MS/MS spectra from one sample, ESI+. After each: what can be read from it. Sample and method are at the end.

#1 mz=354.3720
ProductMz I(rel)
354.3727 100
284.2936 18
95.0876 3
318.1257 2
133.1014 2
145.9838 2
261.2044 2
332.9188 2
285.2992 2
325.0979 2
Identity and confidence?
Tentative composition C23H48NO+. (p = 0.62). Observed at 725 s.
Fragment ions: 284.2936 C18H38NO+ (loss of C5H10); 354.3727 precursor

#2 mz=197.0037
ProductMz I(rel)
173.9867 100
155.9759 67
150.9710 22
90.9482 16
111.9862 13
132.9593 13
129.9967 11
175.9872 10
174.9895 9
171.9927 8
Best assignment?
Likely inorganic or metal-containing ion. (p = 0.80). Observed at 902 s.

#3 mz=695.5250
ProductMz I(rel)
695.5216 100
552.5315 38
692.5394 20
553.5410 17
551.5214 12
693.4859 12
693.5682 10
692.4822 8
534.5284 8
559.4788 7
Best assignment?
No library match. Formula: undetermined. Observed at 727 s.

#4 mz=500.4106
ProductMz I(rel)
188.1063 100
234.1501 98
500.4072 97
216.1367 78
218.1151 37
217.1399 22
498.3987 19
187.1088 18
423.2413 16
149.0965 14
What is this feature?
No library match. Formula: undetermined. Observed at 822 s.

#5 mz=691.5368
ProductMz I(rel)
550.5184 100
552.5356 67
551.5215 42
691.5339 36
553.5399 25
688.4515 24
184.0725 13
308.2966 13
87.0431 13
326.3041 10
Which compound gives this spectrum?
Tentative composition C37H76N2O7P+. (p = 0.59). Observed at 718 s.
Fragment ions: 87.0431 C4H7O2+; 184.0725 C5H15NO4P+; 326.3041 C20H40NO2+; 550.5184 C35H68NO3+; 691.5339 precursor

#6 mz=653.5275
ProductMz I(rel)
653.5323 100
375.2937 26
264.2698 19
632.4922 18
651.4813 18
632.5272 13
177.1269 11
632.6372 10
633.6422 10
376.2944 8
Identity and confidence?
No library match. Formula: undetermined. Observed at 843 s.

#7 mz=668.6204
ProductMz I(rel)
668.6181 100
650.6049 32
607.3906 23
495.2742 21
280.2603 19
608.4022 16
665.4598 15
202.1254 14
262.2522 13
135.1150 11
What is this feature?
Tentative composition C41H82NO5+. A better scan would help confirm this. Observed at 817 s.

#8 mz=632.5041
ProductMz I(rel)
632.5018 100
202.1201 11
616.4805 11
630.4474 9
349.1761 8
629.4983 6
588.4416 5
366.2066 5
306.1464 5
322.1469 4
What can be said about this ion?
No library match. Formula: undetermined. Observed at 748 s.

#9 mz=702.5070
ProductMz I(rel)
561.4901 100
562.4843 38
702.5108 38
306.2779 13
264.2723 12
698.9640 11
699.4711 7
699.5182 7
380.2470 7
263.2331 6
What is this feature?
Composition C38H73NO8P+; not identified further. Observed at 759 s.

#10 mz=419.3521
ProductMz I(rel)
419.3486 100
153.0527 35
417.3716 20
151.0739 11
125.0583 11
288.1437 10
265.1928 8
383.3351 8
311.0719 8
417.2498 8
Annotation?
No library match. Formula: undetermined. Observed at 790 s.

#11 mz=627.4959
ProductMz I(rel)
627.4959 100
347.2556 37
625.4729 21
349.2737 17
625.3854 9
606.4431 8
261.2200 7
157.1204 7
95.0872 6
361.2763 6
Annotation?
Tentative composition C40H67O5+. Observed at 823 s.

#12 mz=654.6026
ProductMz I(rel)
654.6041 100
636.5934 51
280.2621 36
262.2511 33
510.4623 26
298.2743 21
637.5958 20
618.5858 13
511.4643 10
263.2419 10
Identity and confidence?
Composition C40H80NO5+; not identified further. Observed at 746 s.

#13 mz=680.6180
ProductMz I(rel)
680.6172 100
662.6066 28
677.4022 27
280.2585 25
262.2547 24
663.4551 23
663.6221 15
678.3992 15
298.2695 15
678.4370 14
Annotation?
Ion C42H82NO5+, likely [M+H]+ of C42H81NO5; structure open. Observed at 756 s.

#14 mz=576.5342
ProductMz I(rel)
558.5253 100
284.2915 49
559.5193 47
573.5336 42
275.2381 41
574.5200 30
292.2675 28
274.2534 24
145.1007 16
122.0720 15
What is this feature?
Tentative composition C37H70NO3+. Observed at 842 s.

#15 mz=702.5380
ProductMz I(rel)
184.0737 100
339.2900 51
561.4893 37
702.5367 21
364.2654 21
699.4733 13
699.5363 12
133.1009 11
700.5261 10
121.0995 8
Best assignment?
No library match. Formula: undetermined. Fragments with one fitting formula: 133.1009 C10H13+. Observed at 781 s.

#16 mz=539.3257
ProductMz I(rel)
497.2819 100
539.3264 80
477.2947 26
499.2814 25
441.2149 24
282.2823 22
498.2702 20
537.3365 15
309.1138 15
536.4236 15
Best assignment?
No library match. Formula: undetermined. Observed at 750 s.

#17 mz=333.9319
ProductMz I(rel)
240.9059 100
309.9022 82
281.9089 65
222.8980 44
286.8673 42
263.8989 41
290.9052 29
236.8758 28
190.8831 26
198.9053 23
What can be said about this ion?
Likely inorganic or metal-containing ion. (p = 0.65). Observed at 898 s.

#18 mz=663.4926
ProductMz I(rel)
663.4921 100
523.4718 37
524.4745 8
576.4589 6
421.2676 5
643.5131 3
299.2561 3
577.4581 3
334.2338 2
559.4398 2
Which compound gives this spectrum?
Tentative composition C36H72O8P+. A better scan would help confirm this. Observed at 776 s.

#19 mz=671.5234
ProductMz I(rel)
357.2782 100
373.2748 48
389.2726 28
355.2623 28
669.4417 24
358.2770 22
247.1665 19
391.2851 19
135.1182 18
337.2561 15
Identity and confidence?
Composition C42H71O6+; not identified further. Observed at 749 s.

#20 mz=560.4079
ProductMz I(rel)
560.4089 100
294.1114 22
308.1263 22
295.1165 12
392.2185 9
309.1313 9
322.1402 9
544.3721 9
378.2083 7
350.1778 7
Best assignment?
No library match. Formula: undetermined. Observed at 730 s.

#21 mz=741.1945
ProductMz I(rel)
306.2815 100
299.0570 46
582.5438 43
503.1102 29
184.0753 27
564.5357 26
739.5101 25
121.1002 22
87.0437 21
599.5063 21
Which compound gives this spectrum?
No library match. Formula: undetermined. Fragments with one fitting formula: 121.1002 C9H13+, 87.0437 C4H7O2+. Observed at 772 s.

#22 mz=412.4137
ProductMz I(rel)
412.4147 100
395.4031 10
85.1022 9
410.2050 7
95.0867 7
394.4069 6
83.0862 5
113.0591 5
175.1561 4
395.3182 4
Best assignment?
Tentative composition C26H54NO2+. Observed at 766 s.

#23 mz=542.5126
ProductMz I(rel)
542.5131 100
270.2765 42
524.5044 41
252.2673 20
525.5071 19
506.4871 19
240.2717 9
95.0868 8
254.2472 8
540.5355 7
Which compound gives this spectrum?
Composition C33H68NO4+; not identified further. A better scan would help confirm this. Observed at 765 s.

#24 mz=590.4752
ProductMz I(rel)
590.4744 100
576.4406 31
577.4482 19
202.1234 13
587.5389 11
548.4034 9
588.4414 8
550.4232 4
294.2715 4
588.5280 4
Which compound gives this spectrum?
Tentative composition C34H65NNaO5+. This ion alone may not settle the call. Observed at 833 s.

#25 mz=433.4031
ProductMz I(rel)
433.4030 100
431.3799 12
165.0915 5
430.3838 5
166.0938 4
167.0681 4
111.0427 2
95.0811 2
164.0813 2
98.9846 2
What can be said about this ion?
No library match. Formula: undetermined. Observed at 813 s.

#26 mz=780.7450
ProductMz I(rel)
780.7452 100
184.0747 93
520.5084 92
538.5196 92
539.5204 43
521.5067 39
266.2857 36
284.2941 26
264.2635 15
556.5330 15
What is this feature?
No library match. Formula: undetermined. Observed at 779 s.

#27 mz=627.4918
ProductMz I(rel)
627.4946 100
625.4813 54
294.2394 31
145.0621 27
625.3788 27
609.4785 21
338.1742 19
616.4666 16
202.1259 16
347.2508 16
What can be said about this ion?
Tentative composition C35H67N2O7+. A better scan would help confirm this. Observed at 756 s.

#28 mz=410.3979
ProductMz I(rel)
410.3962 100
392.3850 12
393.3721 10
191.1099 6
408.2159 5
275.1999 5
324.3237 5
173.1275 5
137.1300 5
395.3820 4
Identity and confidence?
Tentative composition C26H52NO2+. Observed at 718 s.

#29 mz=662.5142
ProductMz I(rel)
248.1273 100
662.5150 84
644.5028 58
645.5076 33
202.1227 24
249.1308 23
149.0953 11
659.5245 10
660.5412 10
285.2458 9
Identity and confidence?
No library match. Formula: undetermined. Neutral losses: H2O to 644.5028. Fragments with one fitting formula: 149.0953 C10H13O+. Observed at 826 s.

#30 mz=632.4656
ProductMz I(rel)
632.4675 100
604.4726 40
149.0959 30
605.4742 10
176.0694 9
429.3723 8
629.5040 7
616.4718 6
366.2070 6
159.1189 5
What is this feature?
Tentative composition C41H62NO4+. Observed at 781 s.

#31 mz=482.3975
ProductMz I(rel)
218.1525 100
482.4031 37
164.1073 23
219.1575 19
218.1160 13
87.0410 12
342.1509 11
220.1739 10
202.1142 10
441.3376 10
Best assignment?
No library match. Tentative formulas, best first: C32H52NO2+ (score 0.14, explains 27%). Observed at 827 s.

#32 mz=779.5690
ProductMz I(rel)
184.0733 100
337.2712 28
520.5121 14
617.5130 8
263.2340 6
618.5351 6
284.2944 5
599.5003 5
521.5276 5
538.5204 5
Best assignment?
Probably SM 39:6;O3, C44H79N2O7P, as [M+H]+. (p = 0.73). Observed at 744 s.
Fragment ions: 184.0733 C5H15NO4P+; 284.2944 C18H38NO+; 337.2712 C21H37O3+; 521.5276 C35H69O2+; 599.5003 C39H67O4+

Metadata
Organism or sample type: Mus musculus
Acquired on: maXis
Sample metadata: health: autism spectrum disorder model
Project: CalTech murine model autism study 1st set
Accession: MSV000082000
